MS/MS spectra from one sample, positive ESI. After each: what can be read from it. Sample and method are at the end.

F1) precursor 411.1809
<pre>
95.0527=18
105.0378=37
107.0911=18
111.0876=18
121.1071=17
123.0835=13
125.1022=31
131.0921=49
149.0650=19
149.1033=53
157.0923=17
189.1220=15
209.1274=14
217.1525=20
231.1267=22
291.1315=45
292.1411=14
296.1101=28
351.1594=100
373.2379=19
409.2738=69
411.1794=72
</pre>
Losses from the precursor: C2H4O2 to 351.1594. No confident formula. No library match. Eluted at 4.4 min.

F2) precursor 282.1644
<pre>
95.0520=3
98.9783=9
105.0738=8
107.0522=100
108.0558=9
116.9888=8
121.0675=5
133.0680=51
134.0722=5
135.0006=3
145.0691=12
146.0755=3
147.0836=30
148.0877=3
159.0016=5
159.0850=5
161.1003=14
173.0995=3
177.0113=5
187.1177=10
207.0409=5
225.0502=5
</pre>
Candidate ion formulas, none certain: C14H24N3OS+ (score 0.15, explains 75%). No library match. Eluted at 3.6 min.

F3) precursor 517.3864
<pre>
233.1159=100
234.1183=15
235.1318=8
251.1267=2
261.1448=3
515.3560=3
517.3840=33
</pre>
C30H54NaO5+; most likely C30H54O5 as [M+Na]+. No structure assigned. Eluted at 9.7 min.

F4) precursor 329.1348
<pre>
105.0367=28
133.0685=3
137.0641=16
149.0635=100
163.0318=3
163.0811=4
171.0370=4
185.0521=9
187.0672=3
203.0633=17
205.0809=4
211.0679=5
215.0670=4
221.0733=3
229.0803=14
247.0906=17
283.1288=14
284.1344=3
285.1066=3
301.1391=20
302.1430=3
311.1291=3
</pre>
Ion formula probably C19H21O5+. A better scan would help confirm this. Some main peaks are unassigned, so the spectrum may be mixed. Eluted at 3.4 min.

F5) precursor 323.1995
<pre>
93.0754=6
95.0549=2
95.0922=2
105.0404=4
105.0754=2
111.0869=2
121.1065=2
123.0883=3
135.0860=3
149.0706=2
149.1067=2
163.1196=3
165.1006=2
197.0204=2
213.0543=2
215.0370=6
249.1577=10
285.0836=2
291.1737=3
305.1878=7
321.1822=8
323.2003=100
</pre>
Losses from the precursor: H2O to 305.1878, CH4O to 291.1737. Candidate ion formulas, none certain: C17H27N2O4+ (score 0.09, explains 50%). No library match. Eluted at 4.1 min.

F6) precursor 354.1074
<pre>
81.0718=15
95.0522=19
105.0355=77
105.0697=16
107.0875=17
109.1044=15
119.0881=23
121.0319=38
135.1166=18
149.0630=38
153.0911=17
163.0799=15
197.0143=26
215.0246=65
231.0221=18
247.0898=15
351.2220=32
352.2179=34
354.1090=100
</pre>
Candidate ion formulas, none certain: C16H18F2N3O2S+ (score 0.86, explains 83%). Top candidate: [M+H]+ of C16H17F2N3O2S. Assuming C16H18F2N3O2S+: assigned ions: 231.0221 C11H7N2O2S+, 197.0143 C8H3F2N2O2+, 163.0799 C7H15O2S+, 153.0911 C9H13O2+, 149.0630 C6H13O2S+, 121.0319 C4H9O2S+, 95.0522 C3H8FO2+, 81.0718 C6H9+. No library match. Eluted at 5.2 min.

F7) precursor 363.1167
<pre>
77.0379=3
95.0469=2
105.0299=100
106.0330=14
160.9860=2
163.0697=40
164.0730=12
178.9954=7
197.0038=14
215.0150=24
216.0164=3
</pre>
Candidate ion formulas, none certain: C18H17F2N2O4+ (score 0.10, explains 86%). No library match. Eluted at 6.6 min.

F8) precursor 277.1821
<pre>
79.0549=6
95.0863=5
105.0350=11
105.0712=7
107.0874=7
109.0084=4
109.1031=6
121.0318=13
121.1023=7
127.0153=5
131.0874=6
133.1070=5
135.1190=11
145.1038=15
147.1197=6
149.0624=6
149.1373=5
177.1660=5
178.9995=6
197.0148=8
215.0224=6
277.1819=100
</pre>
The ion is C17H25O3+. A better scan would help confirm this. Eluted at 5.2 min.

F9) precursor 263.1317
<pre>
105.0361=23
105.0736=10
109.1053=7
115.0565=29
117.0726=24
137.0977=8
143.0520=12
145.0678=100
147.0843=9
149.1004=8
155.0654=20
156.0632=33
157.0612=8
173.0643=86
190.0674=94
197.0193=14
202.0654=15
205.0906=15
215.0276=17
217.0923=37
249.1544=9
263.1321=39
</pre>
Losses from the precursor: C6H10O4 to 117.0726. Candidate ion formulas, none certain: C12H23O4S+ (score 0.20, explains 69%). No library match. Eluted at 3.5 min.

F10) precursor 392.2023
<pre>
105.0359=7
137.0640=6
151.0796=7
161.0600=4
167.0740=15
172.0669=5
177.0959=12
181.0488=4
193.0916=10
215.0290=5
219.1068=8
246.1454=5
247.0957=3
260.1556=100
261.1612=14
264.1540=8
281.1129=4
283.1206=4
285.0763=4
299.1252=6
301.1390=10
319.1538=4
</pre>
Losses from the precursor: C3H9NO2 to 301.1390. Candidate ion formulas, none certain: C18H35NO4PS+ (score 0.46, explains 93%). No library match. Eluted at 3.4 min.

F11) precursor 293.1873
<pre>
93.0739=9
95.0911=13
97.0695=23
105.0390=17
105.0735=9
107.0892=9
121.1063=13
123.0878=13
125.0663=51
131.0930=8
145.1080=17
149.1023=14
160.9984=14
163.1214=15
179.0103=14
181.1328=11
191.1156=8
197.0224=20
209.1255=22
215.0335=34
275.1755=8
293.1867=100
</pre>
Losses from the precursor: H2O to 275.1755. No confident formula. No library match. Eluted at 4.3 min.

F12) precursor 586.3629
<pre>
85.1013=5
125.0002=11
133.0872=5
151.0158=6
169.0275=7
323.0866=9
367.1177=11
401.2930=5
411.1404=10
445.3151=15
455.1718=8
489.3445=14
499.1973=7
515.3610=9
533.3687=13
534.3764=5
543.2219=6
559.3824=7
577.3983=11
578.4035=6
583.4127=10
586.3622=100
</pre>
Fragments with one fitting formula: 85.1013 C6H13+. No confident formula. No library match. Eluted at 8.6 min.

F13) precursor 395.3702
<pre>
81.0699=28 "C6H9+"
95.0866=37 "C7H11+"
105.0709=31 "C8H9+"
107.0859=17 "C8H11+"
109.1025=30 "C8H13+"
119.0864=22 "C9H11+"
123.1184=16 "C9H15+"
131.0870=38 "C10H11+"
133.1018=43 "C10H13+"
135.1169=19 "C10H15+"
145.1019=99 "C11H13+"
147.1177=65 "C11H15+"
149.1355=17
157.1021=34 "C12H13+"
159.1187=100 "C12H15+"
161.1353=27
173.1355=25
185.1348=20 "C14H17+"
187.1510=18
199.1493=24 "C15H19+"
241.1961=17 "C18H25+"
395.3692=69 "C29H47+ precursor"
</pre>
C29H47+; most likely C29H50O2 as [M+H-2H2O]+. No structure assigned. Eluted at 8.7 min.

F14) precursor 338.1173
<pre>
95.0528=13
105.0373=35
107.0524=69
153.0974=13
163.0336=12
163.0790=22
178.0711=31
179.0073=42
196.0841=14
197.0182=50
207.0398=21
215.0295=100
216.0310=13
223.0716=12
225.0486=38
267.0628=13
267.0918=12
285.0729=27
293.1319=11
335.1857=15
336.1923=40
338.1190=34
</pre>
Candidate ion formulas, none certain: C16H18F2N3OS+ (score 0.88, explains 90%). Top candidate: [M+H]+ of C16H17F2N3OS. Assuming C16H18F2N3OS+: assigned ions: 267.0628 C14H13F2OS+, 178.0711 C7H13FNOS+, 107.0524 C4H11OS+, 105.0373 C4H9OS+. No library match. Eluted at 3.9 min.

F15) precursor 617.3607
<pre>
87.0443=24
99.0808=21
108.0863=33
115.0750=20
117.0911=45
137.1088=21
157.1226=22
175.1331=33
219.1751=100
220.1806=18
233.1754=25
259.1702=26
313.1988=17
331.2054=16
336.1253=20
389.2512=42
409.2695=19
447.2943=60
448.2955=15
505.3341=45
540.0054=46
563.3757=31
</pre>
Fragments with one fitting formula: 137.1088 C8H13N2+, 87.0443 C4H7O2+. No confident formula. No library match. Eluted at 10.8 min.

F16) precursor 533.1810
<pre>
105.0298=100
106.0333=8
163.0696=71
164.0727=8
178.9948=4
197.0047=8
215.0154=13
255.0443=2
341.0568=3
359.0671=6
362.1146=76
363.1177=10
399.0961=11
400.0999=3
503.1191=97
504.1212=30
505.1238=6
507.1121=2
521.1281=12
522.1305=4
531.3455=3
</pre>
Ion formula probably C30H29O9+. This ion alone may not settle the call. Some main peaks are unassigned, so the spectrum may be mixed. Eluted at 6.6 min.

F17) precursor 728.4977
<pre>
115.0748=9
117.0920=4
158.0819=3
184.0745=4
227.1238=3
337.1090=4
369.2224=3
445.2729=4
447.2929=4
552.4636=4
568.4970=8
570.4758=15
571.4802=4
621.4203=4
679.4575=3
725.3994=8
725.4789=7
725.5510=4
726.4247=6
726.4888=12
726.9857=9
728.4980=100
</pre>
Losses from the precursor: C6H8O6 to 552.4636. No confident formula. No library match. Eluted at 9.4 min.

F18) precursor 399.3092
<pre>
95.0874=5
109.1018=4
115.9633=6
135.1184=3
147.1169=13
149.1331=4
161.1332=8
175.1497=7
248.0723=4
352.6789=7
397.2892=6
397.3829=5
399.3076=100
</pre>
Fragments with one fitting formula: 135.1184 C10H15+, 95.0874 C7H11+. Candidate ion formulas, none certain: C23H43O5+ (score 0.38, explains 59%); C30H39+ (score 0.27, explains 68%). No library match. Eluted at 11.4 min.

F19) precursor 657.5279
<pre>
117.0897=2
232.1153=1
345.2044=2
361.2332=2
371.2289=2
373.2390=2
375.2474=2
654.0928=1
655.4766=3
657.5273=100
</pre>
Ion formula probably C36H74NaO8+. This ion alone may not settle the call. Eluted at 10.6 min.

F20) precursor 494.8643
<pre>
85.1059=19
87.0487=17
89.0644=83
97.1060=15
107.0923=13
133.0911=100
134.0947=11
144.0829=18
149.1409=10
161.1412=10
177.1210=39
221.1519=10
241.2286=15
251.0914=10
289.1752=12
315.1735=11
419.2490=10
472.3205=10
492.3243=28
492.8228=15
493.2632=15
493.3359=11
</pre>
Fragments with one fitting formula: 161.1412 C6H17N4O+, 149.1409 C5H17N4O+. No confident formula. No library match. Eluted at 7.2 min.

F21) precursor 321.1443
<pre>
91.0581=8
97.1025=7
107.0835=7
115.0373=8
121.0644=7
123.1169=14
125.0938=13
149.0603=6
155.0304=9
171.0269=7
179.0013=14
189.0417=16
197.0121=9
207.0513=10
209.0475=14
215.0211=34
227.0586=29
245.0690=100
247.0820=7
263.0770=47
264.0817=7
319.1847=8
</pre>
Fragments with one fitting formula: 97.1025 C7H13+. No confident formula. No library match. Eluted at 5.8 min.

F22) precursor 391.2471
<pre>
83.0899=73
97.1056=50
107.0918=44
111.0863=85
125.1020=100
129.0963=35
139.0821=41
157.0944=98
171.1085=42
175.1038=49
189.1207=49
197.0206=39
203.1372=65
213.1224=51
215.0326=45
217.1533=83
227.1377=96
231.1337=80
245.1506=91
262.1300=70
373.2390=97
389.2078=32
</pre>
Ion formula probably C21H36NaO5+. This ion alone may not settle the call. Some main peaks are unassigned, so the spectrum may be mixed. Eluted at 4.4 min.

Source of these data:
Organism: Homo sapiens
Instrument: maXis
Preparation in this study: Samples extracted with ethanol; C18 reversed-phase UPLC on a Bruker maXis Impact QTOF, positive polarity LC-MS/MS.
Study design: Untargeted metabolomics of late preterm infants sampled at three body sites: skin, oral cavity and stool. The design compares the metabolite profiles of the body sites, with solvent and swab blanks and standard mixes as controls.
Method: C18 RP-UPLC maXis Impact positive mode
Material: oral cavity swab
Clinical group: healthy late preterm infant
MassIVE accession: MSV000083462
